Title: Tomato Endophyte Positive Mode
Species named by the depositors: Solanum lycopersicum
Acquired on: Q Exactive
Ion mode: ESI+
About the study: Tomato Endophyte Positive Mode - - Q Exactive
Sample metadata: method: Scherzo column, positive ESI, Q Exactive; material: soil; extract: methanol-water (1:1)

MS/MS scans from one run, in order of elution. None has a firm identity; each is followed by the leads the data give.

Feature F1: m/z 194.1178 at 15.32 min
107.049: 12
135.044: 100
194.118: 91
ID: The ion is C11H16NO2+.
Peaks: m/z 107.049 C7H7O+ loss of C4H9NO; m/z 135.044 C8H7O2+ loss of C3H9N; m/z 194.118 C11H16NO2+ (precursor)

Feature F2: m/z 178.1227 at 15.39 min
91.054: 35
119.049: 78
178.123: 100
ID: The ion is C11H16NO+.
Ranked candidates for C11H16NO [M]+: trimethyl(phenacyl)azanium, C[N+](C)(C)CC(=O)c1ccccc1 (0.28); (2-formylphenyl)methyl-trimethylazanium, C[N+](C)(C)Cc1ccccc1C=O (0.18); [(E)-2-(4-hydroxyphenyl)ethenyl]-trimethylazanium, C[N+](C)(C)C=Cc1ccc(O)cc1 (0.13); trimethyl-(4-methylbenzoyl)azanium, Cc1ccc(C(=O)[N+](C)(C)C)cc1 (0.05); something else (0.36)
Peaks: m/z 91.054 C7H7+ loss of C4H9NO; m/z 119.049 C8H7O+ loss of C3H9N; m/z 178.123 C11H16NO+ (precursor)

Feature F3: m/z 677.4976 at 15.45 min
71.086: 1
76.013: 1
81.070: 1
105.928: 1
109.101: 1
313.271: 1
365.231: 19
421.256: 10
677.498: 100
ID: Tentative composition C38H70NaO8+.
Peaks: m/z 71.086 C5H11+; m/z 109.101 C8H13+; m/z 365.231 C19H34NaO5+; m/z 421.256 C22H38NaO6+; m/z 677.498 C38H70NaO8+ (precursor)

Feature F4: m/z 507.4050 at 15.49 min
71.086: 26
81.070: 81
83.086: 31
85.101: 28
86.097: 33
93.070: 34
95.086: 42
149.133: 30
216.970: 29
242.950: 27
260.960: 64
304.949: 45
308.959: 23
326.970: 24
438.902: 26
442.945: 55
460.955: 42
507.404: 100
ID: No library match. No confident formula. Small ions: 149.133 C11H17+, 95.086 C7H11+, 93.070 C7H9+, 86.097 C5H12N+, 85.101 C6H13+, 83.086 C6H11+, 81.070 C6H9+, 71.086 C5H11+.

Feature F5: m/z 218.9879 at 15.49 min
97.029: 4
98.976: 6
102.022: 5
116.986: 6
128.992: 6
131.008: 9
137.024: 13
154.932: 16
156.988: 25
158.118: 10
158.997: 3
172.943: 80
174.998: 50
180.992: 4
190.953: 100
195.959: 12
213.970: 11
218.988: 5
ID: Reads as inorganic or metal-containing ion.

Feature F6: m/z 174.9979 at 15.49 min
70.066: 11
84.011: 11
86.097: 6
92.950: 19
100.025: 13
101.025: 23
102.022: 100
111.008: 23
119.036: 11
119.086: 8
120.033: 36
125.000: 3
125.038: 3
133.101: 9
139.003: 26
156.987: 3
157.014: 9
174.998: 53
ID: Likely calcium adduct ion: CaC4H9NO2S+.

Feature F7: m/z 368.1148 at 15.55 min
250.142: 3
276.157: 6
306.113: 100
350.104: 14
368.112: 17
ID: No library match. Formula candidates: C15H23NNaO6S+ 0.14. Neutral losses: H2O to 350.104.

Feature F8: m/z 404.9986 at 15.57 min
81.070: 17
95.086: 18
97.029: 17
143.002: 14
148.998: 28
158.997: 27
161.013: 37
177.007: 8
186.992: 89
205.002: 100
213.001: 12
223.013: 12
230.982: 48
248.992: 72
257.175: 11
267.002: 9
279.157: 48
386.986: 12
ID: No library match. Formula candidates: C15H11NaO10P+ 0.54. If right, neutral C15H11O10P, [M+Na]+. Under C15H11NaO10P+: fragments: 386.986 C15H9NaO9P+, 248.992 C9H7NaO5P+, 230.982 C9H5NaO4P+, 213.001 C6H6NaO7+, 205.002 C8H7NaO3P+, 97.029 C5H5O2+.
